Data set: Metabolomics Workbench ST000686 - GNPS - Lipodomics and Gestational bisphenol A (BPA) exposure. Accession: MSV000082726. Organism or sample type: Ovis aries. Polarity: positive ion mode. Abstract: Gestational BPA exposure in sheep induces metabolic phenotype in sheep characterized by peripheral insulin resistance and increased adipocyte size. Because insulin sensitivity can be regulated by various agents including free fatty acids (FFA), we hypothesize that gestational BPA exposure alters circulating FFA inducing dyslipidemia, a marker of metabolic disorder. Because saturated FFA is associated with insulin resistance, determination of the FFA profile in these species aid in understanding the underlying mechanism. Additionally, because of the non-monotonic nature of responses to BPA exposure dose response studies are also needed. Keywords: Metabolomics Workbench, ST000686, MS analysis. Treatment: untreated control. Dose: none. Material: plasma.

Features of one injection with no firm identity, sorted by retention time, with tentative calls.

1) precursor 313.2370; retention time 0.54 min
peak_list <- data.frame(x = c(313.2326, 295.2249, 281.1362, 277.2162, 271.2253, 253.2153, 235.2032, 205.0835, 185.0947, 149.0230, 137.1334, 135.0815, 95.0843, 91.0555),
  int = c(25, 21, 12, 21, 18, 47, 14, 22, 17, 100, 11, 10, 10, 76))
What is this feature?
Best ion formula, uncertain: C18H33O4+. This spectrum alone may not be enough to confirm it.

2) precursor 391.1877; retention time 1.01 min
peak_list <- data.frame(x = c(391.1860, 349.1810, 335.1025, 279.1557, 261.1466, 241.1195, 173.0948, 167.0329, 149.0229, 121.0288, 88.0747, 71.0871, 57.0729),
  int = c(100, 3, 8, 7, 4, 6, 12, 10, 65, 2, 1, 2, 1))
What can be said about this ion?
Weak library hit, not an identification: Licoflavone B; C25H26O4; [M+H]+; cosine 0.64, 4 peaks. Formula candidates: C23H28NaO4+ 0.14.

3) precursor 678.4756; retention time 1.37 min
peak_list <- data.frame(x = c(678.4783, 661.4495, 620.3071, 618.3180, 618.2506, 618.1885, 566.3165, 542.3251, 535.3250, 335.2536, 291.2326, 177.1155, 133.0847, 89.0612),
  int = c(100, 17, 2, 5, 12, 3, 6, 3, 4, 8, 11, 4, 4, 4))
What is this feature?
Losses from the precursor: NH3 to 661.4495.

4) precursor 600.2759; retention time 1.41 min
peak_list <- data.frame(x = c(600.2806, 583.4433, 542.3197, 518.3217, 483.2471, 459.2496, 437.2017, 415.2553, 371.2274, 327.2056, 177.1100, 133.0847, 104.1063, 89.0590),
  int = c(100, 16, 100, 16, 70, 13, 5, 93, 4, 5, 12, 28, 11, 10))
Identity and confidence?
Low-mass fragments fit 104.1063 C5H14NO+, 89.0590 C4H9O2+.

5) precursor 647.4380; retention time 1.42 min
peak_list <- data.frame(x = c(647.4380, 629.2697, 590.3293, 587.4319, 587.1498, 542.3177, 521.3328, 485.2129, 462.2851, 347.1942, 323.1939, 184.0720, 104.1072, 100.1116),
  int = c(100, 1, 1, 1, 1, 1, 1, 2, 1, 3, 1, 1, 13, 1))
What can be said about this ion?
Low-mass fragments fit 104.1072 C5H14NO+, 100.1116 C6H14N+.

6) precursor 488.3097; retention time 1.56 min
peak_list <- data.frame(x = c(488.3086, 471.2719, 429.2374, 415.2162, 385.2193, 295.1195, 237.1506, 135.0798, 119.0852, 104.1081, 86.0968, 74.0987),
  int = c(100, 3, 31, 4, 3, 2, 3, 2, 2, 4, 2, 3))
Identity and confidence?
Ion C23H48NNaO6P+, likely [M+Na]+ of C23H48NO6P; structure open.
Peaks:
  86.0968 C5H12N+
  104.1081 C5H14NO+
  119.0852 C9H11+
  135.0798 C9H11O+
  429.2374 C20H39NaO6P+ loss of C3H9N
  488.3086 precursor

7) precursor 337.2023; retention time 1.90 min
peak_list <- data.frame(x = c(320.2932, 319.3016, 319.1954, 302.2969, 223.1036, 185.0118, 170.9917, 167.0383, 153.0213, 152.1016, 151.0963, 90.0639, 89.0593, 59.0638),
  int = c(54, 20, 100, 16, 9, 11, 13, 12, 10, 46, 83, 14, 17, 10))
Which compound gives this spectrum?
Low-mass fragments fit 89.0593 C4H9O2+.

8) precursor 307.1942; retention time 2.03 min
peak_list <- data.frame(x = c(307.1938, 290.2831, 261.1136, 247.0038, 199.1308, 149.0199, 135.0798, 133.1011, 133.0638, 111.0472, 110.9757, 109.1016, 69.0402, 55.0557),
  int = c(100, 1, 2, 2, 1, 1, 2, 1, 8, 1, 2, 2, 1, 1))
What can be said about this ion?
Formula candidates: C15H31O4S+ 0.37. Low-mass fragments fit 133.1011 C10H13+, 109.1016 C8H13+.

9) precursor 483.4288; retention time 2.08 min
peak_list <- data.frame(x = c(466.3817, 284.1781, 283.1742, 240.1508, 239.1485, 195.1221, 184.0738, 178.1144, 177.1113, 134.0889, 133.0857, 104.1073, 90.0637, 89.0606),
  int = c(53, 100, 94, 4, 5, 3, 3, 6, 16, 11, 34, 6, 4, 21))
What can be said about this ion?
Low-mass fragments fit 104.1073 C5H14NO+, 89.0606 C4H9O2+.

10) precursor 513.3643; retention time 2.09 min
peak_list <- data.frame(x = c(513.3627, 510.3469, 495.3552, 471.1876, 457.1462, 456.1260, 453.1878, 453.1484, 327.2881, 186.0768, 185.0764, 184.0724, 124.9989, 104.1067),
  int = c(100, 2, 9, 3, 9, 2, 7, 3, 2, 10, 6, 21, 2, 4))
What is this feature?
Formula candidates: C24H54N2O7P+ 0.25. Losses from the precursor: H2O to 495.3552. Low-mass fragments fit 104.1067 C5H14NO+.

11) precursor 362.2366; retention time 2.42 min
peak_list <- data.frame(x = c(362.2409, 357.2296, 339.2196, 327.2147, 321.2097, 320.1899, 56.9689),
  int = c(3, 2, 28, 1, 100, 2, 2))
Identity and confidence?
Formula candidates: C18H36NO4S+ 0.36.

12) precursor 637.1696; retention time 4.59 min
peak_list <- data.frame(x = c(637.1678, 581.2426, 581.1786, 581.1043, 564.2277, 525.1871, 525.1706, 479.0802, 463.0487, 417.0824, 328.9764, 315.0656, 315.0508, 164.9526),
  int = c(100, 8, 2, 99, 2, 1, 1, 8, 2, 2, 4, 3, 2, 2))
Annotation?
Formula candidates: C29H34O14P+ 0.15.

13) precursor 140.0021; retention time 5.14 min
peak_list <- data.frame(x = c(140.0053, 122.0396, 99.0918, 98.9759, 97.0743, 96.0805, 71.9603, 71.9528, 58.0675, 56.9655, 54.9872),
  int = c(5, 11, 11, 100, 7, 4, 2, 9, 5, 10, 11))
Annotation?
Likely inorganic or metal-containing ion.

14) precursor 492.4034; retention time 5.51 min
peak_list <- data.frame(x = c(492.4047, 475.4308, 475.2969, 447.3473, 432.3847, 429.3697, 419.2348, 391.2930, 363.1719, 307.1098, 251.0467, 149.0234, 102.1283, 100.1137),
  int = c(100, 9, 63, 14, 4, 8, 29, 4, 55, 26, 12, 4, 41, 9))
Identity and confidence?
Losses from the precursor: C2H7N to 447.3473. Low-mass fragments fit 102.1283 C6H16N+.

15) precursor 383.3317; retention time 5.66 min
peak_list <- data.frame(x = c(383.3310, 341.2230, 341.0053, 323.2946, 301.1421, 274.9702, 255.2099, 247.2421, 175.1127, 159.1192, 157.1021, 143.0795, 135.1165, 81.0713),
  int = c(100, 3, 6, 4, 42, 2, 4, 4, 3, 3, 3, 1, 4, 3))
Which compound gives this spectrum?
Best ion formula, uncertain: C27H43O+. This spectrum alone may not be enough to confirm it.

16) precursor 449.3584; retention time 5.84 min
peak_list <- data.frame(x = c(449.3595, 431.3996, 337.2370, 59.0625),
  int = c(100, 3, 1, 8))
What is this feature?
Best ion formula, uncertain: C26H50NaO4+. This ion alone may not settle the call.

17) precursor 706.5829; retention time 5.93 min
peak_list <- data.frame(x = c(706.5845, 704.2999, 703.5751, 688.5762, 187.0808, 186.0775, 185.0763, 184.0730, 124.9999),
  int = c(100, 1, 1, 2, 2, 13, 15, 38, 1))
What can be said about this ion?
Formula candidates: C38H81N3O6P+ 0.21.

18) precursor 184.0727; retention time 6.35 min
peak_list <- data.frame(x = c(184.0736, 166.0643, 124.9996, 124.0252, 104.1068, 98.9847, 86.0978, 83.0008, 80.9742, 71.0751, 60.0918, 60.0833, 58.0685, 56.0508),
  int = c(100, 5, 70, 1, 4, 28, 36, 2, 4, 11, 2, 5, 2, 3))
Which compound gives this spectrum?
Composition C5H15NO4P+; not identified further. This scan alone may not settle the call.
Peaks:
  80.9742 H2O3P+
  98.9847 H4O4P+ loss of C5H11N
  104.1068 C5H14NO+ loss of HPO3
  124.9996 C2H6O4P+ loss of C3H9N
  184.0736 precursor

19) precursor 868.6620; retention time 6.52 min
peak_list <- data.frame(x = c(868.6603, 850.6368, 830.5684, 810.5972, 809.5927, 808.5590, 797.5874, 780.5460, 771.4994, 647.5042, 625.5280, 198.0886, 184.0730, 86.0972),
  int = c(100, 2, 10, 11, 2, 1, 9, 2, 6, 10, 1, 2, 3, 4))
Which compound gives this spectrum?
Losses from the precursor: C3H9N to 809.5927. Low-mass fragments fit 86.0972 C5H12N+.

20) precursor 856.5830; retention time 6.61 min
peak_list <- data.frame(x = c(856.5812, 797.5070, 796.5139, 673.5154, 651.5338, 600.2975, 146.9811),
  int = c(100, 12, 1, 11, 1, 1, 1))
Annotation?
Ion C48H84NNaO8P+, likely [M+Na]+ of C48H84NO8P; structure open. Likely class: Glycerophospholipids.
Peaks:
  146.9811 C2H5NaO4P+
  797.5070 C45H75NaO8P+ loss of C3H9N
  856.5812 precursor

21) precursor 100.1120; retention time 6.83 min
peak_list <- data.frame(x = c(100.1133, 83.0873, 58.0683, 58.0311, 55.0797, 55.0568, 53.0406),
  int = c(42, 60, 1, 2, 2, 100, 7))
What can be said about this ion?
Best ion formula, uncertain: C6H14N+. This spectrum alone may not be enough to confirm it.

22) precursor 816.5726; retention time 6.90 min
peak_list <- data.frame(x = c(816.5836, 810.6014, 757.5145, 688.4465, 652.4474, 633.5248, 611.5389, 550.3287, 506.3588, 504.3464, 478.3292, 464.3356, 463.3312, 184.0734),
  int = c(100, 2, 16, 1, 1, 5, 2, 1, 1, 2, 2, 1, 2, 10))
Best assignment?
Best ion formula, uncertain: C44H83NO10P+. This spectrum alone may not be enough to confirm it.
Peaks:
  184.0734 C5H15NO4P+
  463.3312 C28H48O3P+
  464.3356 C27H46NO5+
  478.3292 C24H49NO6P+
  504.3464 C26H51NO6P+
  506.3588 C26H53NO6P+
  611.5389 C41H71O3+
  816.5836 precursor

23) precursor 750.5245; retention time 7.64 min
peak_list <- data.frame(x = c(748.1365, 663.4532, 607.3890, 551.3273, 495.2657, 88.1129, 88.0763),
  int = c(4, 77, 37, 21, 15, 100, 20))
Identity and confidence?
Low-mass fragments fit 88.1129 C5H14N+, 88.0763 C4H10NO+.

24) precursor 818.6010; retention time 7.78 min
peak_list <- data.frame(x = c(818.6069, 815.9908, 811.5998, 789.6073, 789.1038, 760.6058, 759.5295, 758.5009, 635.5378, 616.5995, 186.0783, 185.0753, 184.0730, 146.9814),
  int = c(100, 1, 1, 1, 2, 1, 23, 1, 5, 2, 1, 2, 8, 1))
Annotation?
Ion C46H86NNaO7P+, likely [M+Na]+ of C46H86NO7P; structure open.
Peaks:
  146.9814 C2H5NaO4P+
  759.5295 C43H77NaO7P+ loss of C3H9N
  818.6069 precursor

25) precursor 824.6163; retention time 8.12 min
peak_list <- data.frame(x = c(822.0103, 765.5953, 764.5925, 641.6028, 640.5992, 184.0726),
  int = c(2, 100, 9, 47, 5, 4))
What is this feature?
Best ion formula, uncertain: C47H87NO8P+. This spectrum alone may not be enough to confirm it.

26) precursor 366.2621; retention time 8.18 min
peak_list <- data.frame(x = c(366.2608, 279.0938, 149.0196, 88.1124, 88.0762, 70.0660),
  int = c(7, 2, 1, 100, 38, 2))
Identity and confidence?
Best ion formula, uncertain: C21H36NO4+.
Peaks:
  88.0762 C4H10NO+
  88.1124 C5H14N+
  366.2608 precursor

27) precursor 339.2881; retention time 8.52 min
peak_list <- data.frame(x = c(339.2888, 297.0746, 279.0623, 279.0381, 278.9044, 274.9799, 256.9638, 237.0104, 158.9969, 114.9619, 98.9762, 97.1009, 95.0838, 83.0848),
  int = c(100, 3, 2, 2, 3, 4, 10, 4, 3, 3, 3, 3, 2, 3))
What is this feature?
Low-mass fragments fit 97.1009 C7H13+, 83.0848 C6H11+.

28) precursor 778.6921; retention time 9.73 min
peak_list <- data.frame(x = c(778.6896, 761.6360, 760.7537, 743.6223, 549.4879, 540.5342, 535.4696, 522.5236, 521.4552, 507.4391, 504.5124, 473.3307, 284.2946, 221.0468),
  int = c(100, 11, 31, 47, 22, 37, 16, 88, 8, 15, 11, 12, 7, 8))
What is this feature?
Composition C48H92NO6+; not identified further. This scan alone may not settle the call.
Peaks:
  284.2946 C18H38NO+
  504.5124 C34H66NO+
  507.4391 C32H59O4+
  521.4552 C33H61O4+
  522.5236 C34H68NO2+
  535.4696 C34H63O4+
  540.5342 C34H70NO3+
  549.4879 C35H65O4+
  778.6896 precursor

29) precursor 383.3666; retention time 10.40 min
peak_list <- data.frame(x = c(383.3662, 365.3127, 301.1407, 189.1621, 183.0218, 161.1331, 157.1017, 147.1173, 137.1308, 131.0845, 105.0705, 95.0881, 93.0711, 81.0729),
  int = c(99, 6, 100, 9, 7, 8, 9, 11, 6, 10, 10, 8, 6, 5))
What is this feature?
Best ion formula, uncertain: C28H47+. This scan alone may not settle the call.
